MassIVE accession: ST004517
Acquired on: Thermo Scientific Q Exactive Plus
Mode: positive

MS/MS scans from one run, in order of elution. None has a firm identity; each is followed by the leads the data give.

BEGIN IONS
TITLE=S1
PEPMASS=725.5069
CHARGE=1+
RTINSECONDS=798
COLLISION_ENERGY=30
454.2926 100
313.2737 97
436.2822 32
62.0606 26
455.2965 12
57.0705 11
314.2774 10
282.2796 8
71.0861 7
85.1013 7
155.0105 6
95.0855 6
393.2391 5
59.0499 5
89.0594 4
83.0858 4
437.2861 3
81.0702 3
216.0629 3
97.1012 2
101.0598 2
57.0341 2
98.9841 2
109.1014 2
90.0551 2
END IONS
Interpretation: Ranked ion formulas (unconfirmed): C36H74N2O10P+, score 0.32. Low-mass fragments fit 95.0855 C7H11+, 85.1013 C6H13+, 71.0861 C5H11+, 62.0606 C2H8NO+, 57.0705 C4H9+.

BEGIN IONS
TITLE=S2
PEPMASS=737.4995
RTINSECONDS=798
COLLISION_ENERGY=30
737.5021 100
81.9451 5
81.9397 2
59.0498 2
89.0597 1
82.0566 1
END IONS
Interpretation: Tentative composition C36H74NaO13+. This ion alone may not settle the call.

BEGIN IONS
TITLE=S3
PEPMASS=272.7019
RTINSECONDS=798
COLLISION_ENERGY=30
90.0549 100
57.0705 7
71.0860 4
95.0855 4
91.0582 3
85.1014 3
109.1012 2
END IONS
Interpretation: Low-mass fragments fit 57.0705 C4H9+. The spectrum may be mixed.

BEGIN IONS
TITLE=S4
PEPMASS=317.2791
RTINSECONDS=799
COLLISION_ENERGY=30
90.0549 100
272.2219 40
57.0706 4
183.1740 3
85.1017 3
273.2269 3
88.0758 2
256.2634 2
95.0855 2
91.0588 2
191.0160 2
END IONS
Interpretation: Likely formula C17H33NO3 ([M+NH4]+, ion C17H37N2O3+). Likely class: Carboxylic acids and derivatives.
Peaks: m/z 272.2219 C15H30NO3+; m/z 90.0549 C3H8NO2+; m/z 57.0706 C4H9+

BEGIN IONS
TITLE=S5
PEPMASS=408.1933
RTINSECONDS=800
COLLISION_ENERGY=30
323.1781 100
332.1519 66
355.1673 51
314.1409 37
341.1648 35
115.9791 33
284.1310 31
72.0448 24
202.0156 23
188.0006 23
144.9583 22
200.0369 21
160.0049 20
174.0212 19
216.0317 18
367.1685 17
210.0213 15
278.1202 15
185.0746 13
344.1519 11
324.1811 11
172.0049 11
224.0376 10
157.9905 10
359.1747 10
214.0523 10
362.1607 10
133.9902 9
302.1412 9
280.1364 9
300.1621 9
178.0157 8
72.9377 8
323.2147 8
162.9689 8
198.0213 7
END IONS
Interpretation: Low-mass fragments fit 72.0448 C3H6NO+.

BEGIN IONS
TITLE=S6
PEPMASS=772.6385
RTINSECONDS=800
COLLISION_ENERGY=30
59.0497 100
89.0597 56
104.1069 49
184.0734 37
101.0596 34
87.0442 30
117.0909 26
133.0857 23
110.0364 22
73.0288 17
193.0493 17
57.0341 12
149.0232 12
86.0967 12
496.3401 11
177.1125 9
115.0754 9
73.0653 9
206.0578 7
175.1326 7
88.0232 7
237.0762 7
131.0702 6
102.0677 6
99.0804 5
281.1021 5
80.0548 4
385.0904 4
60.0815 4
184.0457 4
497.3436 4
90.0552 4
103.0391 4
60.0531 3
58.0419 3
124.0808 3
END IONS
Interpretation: Low-mass fragments fit 133.0857 C6H13O3+, 131.0702 C6H11O3+, 117.0909 C6H13O2+, 115.0754 C6H11O2+, 104.1069 C5H14NO+, 101.0596 C5H9O2+, 99.0804 C6H11O+, 89.0597 C4H9O2+, 87.0442 C4H7O2+, 86.0967 C5H12N+, 73.0653 C4H9O+, 73.0288 C3H5O2+, 59.0497 C3H7O+, 57.0341 C3H5O+. Commonly read as 133.0857 (polyethylene glycol unit), 104.1069 (choline), 89.0597 (polyethylene glycol unit), though other structures fit.

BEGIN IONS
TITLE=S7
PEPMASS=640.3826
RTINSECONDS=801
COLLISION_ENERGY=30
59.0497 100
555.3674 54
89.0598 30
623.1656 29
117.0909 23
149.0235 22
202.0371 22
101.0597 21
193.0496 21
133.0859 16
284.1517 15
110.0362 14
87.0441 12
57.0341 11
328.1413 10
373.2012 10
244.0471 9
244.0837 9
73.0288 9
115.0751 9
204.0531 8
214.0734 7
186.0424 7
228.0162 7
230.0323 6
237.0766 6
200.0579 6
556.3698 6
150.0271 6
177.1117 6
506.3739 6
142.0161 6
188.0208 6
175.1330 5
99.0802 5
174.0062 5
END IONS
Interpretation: Low-mass fragments fit 133.0859 C6H13O3+, 117.0909 C6H13O2+, 115.0751 C6H11O2+, 101.0597 C5H9O2+, 89.0598 C4H9O2+, 87.0441 C4H7O2+, 73.0288 C3H5O2+, 59.0497 C3H7O+, 57.0341 C3H5O+. Commonly read as 133.0859 (polyethylene glycol unit), 89.0598 (polyethylene glycol unit), though other structures fit.

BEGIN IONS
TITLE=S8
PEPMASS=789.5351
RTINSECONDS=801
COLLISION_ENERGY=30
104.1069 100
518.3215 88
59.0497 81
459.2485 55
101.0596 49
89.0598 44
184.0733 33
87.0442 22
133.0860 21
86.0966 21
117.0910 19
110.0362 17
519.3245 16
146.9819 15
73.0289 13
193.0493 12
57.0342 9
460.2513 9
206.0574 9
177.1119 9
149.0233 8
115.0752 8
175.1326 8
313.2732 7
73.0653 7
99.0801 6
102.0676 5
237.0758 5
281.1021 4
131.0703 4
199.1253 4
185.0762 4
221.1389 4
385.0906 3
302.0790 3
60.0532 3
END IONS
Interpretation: Low-mass fragments fit 133.0860 C6H13O3+, 117.0910 C6H13O2+, 115.0752 C6H11O2+, 104.1069 C5H14NO+, 101.0596 C5H9O2+, 89.0598 C4H9O2+, 87.0442 C4H7O2+, 86.0966 C5H12N+, 73.0653 C4H9O+, 73.0289 C3H5O2+, 59.0497 C3H7O+, 57.0342 C3H5O+. Commonly read as 133.0860 (polyethylene glycol unit), 104.1069 (choline), 89.0598 (polyethylene glycol unit), though other structures fit.

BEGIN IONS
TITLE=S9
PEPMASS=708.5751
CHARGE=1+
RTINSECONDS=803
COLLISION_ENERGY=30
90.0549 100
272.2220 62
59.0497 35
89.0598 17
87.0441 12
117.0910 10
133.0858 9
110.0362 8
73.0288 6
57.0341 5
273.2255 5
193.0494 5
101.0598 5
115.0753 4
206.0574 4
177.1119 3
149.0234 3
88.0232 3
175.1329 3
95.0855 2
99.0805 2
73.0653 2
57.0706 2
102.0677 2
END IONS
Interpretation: Ranked ion formulas (unconfirmed): C42H78NO7+, score 0.62. Top candidate: [M+H]+ of C42H77NO7. Under C42H78NO7+: fragments: 272.2220 C15H30NO3+, 193.0494 C10H9O4+, 117.0910 C6H13O2+, 101.0598 C5H9O2+, 90.0549 C3H8NO2+, 87.0441 C4H7O2+, 73.0288 C3H5O2+, 59.0497 C3H7O+, 57.0341 C3H5O+.

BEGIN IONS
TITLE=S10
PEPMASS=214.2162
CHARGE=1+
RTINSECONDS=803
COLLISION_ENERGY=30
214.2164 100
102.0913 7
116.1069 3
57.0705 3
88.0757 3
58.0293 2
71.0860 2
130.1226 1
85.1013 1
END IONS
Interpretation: Tentatively N-methyldodecanamide, CCCCCCCCCCCC(=O)NC or a related isomer (C13H27NO, [M+H]+).
Peaks: m/z 214.2164 C13H28NO+ (precursor); m/z 130.1226 C7H16NO+; m/z 116.1069 C6H14NO+; m/z 102.0913 C5H12NO+; m/z 88.0757 C4H10NO+; m/z 85.1013 C6H13+; m/z 71.0860 C5H11+; m/z 58.0293 C2H4NO+; m/z 57.0705 C4H9+
Possible structures for C13H27NO [M+H]+ (probability): N-methyldodecanamide, CCCCCCCCCCCC(=O)NC: 0.54; Tridecanamide, CCCCCCCCCCCCC(N)=O: 0.09; not listed: 0.37

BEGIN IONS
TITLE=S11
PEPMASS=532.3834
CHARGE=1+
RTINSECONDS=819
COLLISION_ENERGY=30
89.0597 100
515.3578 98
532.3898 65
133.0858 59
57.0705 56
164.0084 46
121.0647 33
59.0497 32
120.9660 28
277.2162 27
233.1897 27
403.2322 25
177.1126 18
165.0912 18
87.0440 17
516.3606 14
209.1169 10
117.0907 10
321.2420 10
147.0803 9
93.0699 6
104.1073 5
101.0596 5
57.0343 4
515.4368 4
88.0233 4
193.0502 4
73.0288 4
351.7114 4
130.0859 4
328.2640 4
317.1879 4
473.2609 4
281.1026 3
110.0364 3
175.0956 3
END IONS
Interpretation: Ranked ion formulas (unconfirmed): C28H54NO8+, score 0.86. Under C28H54NO8+: fragment formulas: 515.3578 C28H51O8+, 403.2322 C20H35O8+, 277.2162 C18H29O2+, 233.1897 C16H25O+, 209.1169 C12H17O3+, 193.0502 C10H9O4+, 165.0912 C10H13O2+, 147.0803 C10H11O+, 121.0647 C8H9O+, 117.0907 C6H13O2+, 101.0596 C5H9O2+, 93.0699 C7H9+, 87.0440 C4H7O2+, 59.0497 C3H7O+, 57.0705 C4H9+, 57.0343 C3H5O+. Precursor loses NH3 to 515.3578.

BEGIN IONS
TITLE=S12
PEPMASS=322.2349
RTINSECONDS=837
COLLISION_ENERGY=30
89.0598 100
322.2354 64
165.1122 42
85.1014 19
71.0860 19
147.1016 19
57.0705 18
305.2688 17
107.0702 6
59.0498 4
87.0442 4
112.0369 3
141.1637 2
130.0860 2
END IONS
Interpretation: Tentatively Ala-C14:0, CCCCCCCCCCCCCC(=O)NC(C)C(=O)O or a related isomer (C17H33NO3, [M+Na]+). Likely class: Carboxylic acids and derivatives. This ion alone may not settle the call. The spectrum may be mixed.
Peaks: m/z 322.2354 C17H33NNaO3+ (precursor); m/z 147.1016 C7H15O3+; m/z 107.0702 C4H11O3+; m/z 85.1014 C6H13+; m/z 71.0860 C5H11+; m/z 57.0705 C4H9+

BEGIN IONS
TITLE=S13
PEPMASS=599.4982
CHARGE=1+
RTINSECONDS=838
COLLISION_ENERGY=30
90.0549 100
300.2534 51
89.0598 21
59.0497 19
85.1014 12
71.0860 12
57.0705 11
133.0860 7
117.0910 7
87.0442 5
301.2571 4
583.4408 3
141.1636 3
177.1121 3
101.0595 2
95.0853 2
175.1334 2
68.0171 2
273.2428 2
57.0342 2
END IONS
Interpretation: Likely formula C17H33NO3 ([2M+H]+, ion C34H67N2O6+). This ion alone may not settle the call.
Peaks: m/z 300.2534 C17H34NO3+; m/z 117.0910 C6H13O2+; m/z 90.0549 C3H8NO2+; m/z 87.0442 C4H7O2+; m/z 85.1014 C6H13+; m/z 71.0860 C5H11+; m/z 59.0497 C3H7O+; m/z 57.0705 C4H9+

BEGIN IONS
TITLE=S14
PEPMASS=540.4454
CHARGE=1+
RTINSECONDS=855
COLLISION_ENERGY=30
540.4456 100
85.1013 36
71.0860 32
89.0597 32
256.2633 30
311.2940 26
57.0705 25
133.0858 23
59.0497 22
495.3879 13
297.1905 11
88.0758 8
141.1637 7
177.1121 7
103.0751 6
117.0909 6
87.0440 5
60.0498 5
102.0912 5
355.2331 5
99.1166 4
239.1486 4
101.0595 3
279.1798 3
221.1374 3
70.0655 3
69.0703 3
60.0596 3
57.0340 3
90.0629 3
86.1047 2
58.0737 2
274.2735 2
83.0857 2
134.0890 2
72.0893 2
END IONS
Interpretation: Tentative composition C28H62NO8+.
Peaks: m/z 540.4456 C28H62NO8+ (precursor); m/z 495.3879 C26H55O8+; m/z 355.2331 C16H35O8+; m/z 297.1905 C13H29O7+; m/z 279.1798 C13H27O6+; m/z 274.2735 C16H36NO2+; m/z 256.2633 C16H34NO+; m/z 239.1486 C10H23O6+; m/z 141.1637 C10H21+; m/z 117.0909 C6H13O2+; m/z 103.0751 C5H11O2+; m/z 101.0595 C5H9O2+; m/z 99.1166 C7H15+; m/z 87.0440 C4H7O2+; m/z 85.1013 C6H13+; m/z 83.0857 C6H11+; m/z 71.0860 C5H11+; m/z 69.0703 C5H9+; m/z 59.0497 C3H7O+; m/z 57.0705 C4H9+; m/z 57.0340 C3H5O+

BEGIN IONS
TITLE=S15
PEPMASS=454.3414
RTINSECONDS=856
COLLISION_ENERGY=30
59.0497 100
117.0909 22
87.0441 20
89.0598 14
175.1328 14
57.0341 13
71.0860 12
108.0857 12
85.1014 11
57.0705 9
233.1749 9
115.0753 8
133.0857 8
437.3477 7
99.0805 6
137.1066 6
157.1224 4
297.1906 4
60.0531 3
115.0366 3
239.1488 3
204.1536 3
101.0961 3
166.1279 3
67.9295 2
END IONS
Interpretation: Low-mass fragments fit 137.1066 C8H13N2+, 133.0857 C6H13O3+, 117.0909 C6H13O2+, 115.0753 C6H11O2+, 99.0805 C6H11O+, 89.0598 C4H9O2+, 87.0441 C4H7O2+, 85.1014 C6H13+, 71.0860 C5H11+, 59.0497 C3H7O+, 57.0705 C4H9+, 57.0341 C3H5O+. The spectrum may be mixed.

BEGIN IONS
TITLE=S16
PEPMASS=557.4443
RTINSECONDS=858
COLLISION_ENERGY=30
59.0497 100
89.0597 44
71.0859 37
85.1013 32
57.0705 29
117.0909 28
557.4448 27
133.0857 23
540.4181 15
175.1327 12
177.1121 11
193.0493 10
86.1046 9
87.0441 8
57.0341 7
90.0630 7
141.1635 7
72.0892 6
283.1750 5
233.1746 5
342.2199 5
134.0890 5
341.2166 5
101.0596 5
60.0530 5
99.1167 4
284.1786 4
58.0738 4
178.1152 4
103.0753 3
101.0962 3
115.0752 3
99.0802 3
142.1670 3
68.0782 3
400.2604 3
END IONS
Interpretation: Tentatively CCCCCCCCCCOCC(C)OCC(C)OCCOCCOCCOCCOCCOCCO or a related isomer (C28H58O9, [M+NH4]+). The selected precursor is its M+1 isotope peak.
